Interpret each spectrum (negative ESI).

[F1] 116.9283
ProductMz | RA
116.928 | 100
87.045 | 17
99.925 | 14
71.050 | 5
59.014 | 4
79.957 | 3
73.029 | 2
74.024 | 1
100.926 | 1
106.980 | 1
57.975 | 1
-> Formula: undetermined. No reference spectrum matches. Energy setting: 20.

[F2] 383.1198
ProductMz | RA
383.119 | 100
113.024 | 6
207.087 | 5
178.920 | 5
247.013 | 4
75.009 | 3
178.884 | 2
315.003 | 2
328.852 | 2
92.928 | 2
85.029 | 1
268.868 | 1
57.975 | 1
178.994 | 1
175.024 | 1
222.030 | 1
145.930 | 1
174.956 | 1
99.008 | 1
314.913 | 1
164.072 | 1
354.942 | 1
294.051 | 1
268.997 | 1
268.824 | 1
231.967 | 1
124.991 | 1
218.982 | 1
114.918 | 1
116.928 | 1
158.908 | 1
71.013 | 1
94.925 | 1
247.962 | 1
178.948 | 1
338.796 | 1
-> Tentative composition C14H23O12-. Energy setting: 20.

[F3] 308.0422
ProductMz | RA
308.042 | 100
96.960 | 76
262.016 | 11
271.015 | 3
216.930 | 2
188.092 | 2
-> Likely inorganic or metal-containing ion. Energy setting: 10.

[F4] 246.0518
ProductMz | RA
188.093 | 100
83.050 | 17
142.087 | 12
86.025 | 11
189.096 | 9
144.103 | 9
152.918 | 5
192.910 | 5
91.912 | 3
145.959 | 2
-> By mass alone: 142.087 C7H12NO2-, 86.025 C3H4NO2-. Formula: undetermined. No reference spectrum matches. Energy setting: 30.

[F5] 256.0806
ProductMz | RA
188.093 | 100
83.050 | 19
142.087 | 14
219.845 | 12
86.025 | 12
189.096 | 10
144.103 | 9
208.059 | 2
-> By mass alone: 144.103 C7H14NO2-, 142.087 C7H12NO2-, 86.025 C3H4NO2-, 83.050 C5H7O-. Formula: undetermined. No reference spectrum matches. Energy setting: 30.

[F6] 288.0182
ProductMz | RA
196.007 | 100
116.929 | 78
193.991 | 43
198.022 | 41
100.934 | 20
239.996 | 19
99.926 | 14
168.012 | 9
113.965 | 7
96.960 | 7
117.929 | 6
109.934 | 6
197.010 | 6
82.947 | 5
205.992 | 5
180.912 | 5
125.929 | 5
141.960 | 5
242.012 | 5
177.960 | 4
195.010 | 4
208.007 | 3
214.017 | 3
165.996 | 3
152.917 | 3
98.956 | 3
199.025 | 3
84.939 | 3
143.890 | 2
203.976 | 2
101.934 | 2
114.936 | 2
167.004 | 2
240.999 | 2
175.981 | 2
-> Tentative composition C10H10NO7S-. Energy setting: 50.
Peaks: 96.960 = HO4S-; 113.965 = C3NO2S-; 141.960 = C4NO3S-; 168.012 = C7H6NO2S-; 196.007 = C8H6NO3S-; 198.022 = C8H8NO3S-; 239.996 = C9H6NO5S-; 242.012 = C9H8NO5S-

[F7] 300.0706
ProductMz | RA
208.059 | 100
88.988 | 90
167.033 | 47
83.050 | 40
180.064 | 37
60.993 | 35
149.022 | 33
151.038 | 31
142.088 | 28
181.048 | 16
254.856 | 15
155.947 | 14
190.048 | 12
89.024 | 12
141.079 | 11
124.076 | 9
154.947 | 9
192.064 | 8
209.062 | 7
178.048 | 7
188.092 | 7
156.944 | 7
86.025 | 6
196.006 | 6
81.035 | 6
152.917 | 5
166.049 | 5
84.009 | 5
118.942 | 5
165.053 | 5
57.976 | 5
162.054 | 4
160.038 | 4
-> By mass alone: 142.088 C7H12NO2-, 124.076 C7H10NO-, 89.024 C3H5O3-, 86.025 C3H4NO2-, 84.009 C3H2NO2-, 83.050 C5H7O-, 81.035 C5H5O-. Formula: undetermined. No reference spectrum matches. Energy setting: 50.

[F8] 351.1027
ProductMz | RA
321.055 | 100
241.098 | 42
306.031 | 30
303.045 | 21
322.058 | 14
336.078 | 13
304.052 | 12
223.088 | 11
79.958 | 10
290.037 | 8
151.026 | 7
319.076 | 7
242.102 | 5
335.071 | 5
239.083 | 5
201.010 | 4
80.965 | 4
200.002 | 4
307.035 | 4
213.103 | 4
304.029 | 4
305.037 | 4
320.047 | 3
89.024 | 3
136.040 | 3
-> Formula candidates: C16H19N2O5S- (score 0.36, explains 84%). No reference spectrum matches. Energy setting: 50.

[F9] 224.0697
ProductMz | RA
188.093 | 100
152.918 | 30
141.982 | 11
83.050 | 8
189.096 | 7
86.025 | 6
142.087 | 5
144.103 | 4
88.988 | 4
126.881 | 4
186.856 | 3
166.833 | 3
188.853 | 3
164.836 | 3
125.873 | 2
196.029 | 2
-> C8H15ClNO4-; most likely C8H15NO4 as [M+Cl]-. No structure assigned. Energy setting: 25.
Peaks: 83.050 = C5H7O-; 86.025 = C3H4NO2-; 88.988 = C2HO4-; 141.982 = C6H3ClO2-•; 142.087 = C7H12NO2-; 144.103 = C7H14NO2-; 188.093 = C8H14NO4-
Possible structures for C8H15NO4 [M+Cl]- (probability): 1,7.alpha.-Diepialexine, OCC1C(O)C(O)C2C(O)CCN12 (12%); castanospermine, OC1CN2CCC(O)C2C(O)C1O (3%); other (85%)

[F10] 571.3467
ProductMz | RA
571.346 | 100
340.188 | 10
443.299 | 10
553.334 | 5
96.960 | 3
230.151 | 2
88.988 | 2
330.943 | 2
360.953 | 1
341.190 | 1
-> Tentative composition C26H47N6O8-. Energy setting: 30.
Peaks: 88.988 = C2HO4-; 230.151 = C10H20N3O3-; 340.188 = C16H26N3O5-; 553.334 = C26H45N6O7-; 571.346 = C26H47N6O8- precursor

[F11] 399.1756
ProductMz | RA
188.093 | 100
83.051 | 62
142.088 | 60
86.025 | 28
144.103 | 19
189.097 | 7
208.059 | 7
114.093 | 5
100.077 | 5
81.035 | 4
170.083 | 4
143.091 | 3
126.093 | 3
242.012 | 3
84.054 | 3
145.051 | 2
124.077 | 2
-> By mass alone: 144.103 C7H14NO2-, 142.088 C7H12NO2-, 114.093 C6H12NO-, 100.077 C5H10NO-, 86.025 C3H4NO2-, 83.051 C5H7O-. Formula: undetermined. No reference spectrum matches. Energy setting: 50.

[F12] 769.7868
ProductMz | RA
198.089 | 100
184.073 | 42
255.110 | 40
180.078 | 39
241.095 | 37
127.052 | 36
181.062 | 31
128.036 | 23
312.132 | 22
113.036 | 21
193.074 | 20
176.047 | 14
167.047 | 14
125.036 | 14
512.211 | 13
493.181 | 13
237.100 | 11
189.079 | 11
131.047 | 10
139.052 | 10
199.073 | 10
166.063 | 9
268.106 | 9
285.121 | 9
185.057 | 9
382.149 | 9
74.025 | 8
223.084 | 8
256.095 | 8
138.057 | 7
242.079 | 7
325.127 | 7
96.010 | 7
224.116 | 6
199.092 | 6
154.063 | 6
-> By mass alone: 139.052 C6H7N2O2-, 96.010 C4H2NO2-. Formula: undetermined. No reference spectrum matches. Energy setting: 50.

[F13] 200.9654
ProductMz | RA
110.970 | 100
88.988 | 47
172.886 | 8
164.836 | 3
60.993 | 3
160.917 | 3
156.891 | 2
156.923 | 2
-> Likely inorganic or metal-containing ion. Energy setting: 20.

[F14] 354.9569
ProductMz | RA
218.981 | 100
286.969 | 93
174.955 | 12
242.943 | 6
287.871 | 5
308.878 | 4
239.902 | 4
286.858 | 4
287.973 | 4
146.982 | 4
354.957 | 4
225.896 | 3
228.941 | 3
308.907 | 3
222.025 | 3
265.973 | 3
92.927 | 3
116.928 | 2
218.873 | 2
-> Likely inorganic or metal-containing ion. Energy setting: 10.

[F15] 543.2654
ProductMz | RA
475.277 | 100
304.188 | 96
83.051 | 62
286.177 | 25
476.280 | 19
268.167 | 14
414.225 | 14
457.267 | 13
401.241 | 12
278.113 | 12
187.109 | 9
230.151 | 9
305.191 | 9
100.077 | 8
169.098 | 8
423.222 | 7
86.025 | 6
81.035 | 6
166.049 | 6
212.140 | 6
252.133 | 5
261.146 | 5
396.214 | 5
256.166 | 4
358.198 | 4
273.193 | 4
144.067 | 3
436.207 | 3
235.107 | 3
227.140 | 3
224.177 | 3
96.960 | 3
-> By mass alone: 169.098 C8H13N2O2-, 100.077 C5H10NO-, 86.025 C3H4NO2-, 81.035 C5H5O-. Formula: undetermined. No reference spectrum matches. Energy setting: 50.

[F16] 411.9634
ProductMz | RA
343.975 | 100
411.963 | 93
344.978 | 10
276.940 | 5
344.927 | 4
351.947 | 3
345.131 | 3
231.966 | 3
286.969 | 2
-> Likely inorganic or metal-containing ion. Energy setting: 10.

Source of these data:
Study organism: Homo sapiens
Title: Recurrent unidentified spectra of human plasma (consensus spectra)
